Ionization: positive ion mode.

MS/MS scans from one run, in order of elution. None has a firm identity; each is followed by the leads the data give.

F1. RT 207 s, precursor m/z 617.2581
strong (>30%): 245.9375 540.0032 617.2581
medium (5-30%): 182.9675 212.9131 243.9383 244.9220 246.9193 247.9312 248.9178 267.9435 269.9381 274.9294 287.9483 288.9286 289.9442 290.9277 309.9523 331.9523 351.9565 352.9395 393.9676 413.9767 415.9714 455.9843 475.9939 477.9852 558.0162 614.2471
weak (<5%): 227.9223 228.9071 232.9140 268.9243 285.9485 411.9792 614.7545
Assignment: Tentative composition C30H42NaO12+. A better scan would help confirm this. Some main peaks are unassigned, so the spectrum may be mixed.

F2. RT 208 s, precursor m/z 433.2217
strong (>30%): 107.0487 [C7H7O+] 307.1698 [C21H23O2+ (loss of C3H10O5)] 349.1795 [C23H25O3+ (loss of CH8O4)] 361.1795 [C24H25O3+ (loss of H8O4)]
medium (5-30%): 85.0280 [C4H5O2+] 108.0504 121.0621 125.0930 131.0464 133.0563 136.0077 136.9263 145.0579 147.0798 [C10H11O+] 149.0182 151.0602 [C5H11O5+] 159.0762 165.0791 173.0884 177.0697 [C14H9+] 185.0593 [C12H9O2+] 187.1127 189.1247 197.0942 239.0924 249.1160 266.9751 308.1740 309.1008 350.1940 362.1736 366.9321 373.2184 379.1799 416.1926 417.2136
Assignment: C24H33O7+; most likely C24H32O7 as [M+H]+. No structure assigned. A better scan would help confirm this.

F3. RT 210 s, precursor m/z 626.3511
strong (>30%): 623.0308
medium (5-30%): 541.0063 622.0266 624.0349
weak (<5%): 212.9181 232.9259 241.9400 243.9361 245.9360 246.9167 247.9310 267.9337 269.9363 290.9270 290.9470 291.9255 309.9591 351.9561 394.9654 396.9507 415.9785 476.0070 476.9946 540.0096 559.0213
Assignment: Tentative composition C30H53NNaO11+. Another ion of the same compound would help confirm this. Some main peaks are unassigned, so the spectrum may be mixed.

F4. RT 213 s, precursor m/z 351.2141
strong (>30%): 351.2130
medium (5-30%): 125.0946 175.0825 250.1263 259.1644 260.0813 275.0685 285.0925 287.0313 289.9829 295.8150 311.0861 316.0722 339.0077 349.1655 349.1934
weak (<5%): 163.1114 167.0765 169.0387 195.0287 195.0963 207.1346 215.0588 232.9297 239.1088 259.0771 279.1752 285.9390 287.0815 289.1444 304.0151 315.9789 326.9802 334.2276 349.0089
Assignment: Tentative composition C18H32NaO5+. A better scan would help confirm this.

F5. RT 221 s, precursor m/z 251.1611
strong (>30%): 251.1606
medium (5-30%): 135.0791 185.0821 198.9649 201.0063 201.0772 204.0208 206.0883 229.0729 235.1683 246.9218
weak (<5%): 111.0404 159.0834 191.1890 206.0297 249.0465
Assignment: Tentative composition C13H24NaO3+. A better scan would help confirm this.

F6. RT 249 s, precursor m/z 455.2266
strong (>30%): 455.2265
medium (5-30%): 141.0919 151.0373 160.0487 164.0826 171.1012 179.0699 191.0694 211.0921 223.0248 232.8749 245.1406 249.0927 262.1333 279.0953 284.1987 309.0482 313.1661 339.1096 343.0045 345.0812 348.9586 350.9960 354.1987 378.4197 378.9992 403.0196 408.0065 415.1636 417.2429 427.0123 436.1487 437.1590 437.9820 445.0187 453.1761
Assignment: Tentative composition C21H36NaO9+. A better scan would help confirm this.

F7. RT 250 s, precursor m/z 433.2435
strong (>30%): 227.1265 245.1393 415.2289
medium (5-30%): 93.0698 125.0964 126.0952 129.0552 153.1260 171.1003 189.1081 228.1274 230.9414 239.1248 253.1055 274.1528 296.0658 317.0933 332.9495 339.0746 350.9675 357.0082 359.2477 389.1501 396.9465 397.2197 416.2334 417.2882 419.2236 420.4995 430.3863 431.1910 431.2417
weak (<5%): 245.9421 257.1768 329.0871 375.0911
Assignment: Tentative composition C21H37O9+. A better scan would help confirm this.

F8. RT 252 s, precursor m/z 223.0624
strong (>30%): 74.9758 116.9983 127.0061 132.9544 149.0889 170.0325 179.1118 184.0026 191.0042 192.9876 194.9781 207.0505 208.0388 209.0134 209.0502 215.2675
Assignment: Likely siloxane background ion. A better scan would help confirm this.

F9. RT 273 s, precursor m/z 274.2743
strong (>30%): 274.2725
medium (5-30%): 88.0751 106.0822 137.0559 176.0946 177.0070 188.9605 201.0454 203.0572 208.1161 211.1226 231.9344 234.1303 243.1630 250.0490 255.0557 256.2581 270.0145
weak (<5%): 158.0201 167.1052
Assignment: Tentative composition C16H36NO2+.

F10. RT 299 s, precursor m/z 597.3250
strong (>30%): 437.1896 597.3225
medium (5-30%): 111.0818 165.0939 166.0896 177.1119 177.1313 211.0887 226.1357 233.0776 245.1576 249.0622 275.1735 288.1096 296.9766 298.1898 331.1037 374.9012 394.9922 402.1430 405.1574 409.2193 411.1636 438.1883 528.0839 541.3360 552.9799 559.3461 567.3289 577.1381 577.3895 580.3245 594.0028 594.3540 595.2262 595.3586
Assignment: The ion is C29H50NaO11+. A better scan would help confirm this.

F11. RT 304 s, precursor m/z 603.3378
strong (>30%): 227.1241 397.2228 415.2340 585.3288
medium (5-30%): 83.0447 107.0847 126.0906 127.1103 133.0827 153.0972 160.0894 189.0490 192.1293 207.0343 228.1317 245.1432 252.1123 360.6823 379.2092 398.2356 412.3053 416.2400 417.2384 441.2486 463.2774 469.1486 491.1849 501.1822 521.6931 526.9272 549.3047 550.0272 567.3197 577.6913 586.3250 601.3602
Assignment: Tentative composition C30H51O12+.

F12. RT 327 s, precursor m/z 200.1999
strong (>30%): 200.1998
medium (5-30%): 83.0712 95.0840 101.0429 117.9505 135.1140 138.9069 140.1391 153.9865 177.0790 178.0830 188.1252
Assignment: Tentative composition C12H26NO+. A better scan would help confirm this.

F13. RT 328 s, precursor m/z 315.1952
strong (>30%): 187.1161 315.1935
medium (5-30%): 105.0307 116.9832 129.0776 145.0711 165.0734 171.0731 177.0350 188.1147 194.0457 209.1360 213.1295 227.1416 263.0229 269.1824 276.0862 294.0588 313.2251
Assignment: Tentative composition C20H27O3+.

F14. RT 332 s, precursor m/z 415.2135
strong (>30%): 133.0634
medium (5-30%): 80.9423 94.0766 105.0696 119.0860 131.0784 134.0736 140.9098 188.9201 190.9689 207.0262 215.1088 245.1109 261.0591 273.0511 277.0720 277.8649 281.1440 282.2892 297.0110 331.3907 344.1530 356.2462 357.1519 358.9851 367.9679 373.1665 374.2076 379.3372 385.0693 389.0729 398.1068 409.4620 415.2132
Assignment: Small ions: 119.0860 C9H11+, 105.0696 C8H9+. No formula scored well. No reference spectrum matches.

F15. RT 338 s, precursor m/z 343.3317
strong (>30%): 282.2793 [C18H36NO+ (loss of C2H7NO)] 343.3322 [precursor]
medium (5-30%): 84.9535 154.0751 163.0332 177.1109 206.2001 273.1318 283.2858 324.2389 326.3108 327.1958 327.3147 341.2057 341.2608
weak (<5%): 83.0883 105.0985 115.0928 123.0791 197.1908 212.9211 221.0643 257.0095 275.1462 283.2026 295.8686 322.8803 326.2668 341.3271
Assignment: C20H43N2O2+; most likely C20H42N2O2 as [M+H]+. No structure assigned.
Candidates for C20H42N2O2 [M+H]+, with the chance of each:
  N-[2-(2-hydroxyethylamino)ethyl]hexadecanamide, CCCCCCCCCCCCCCCC(=O)NCCNCCO (0.19)
  N-(2-aminoethyl)-12-hydroxyoctadecanamide, CCCCCCC(O)CCCCCCCCCCC(=O)NCCN (0.05)
  2-(hexadecanoylamino)-N,N-dimethylethanamine oxide, CCCCCCCCCCCCCCCC(=O)NCC[N+](C)(C)[O-] (0.05)
  N-[2-(2-aminoethoxy)ethyl]hexadecanamide, CCCCCCCCCCCCCCCC(=O)NCCOCCN (0.04)
  N-dodecyl-6-(2-hydroxyethylamino)hexanamide, CCCCCCCCCCCCNC(=O)CCCCCNCCO (0.03)
  none of these (0.64)

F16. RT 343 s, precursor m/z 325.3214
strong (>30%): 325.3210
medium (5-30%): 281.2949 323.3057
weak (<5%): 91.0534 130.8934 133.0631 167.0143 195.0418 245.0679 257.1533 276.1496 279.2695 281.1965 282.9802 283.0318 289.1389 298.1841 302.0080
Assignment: The ion is C20H41N2O+. A better scan would help confirm this.
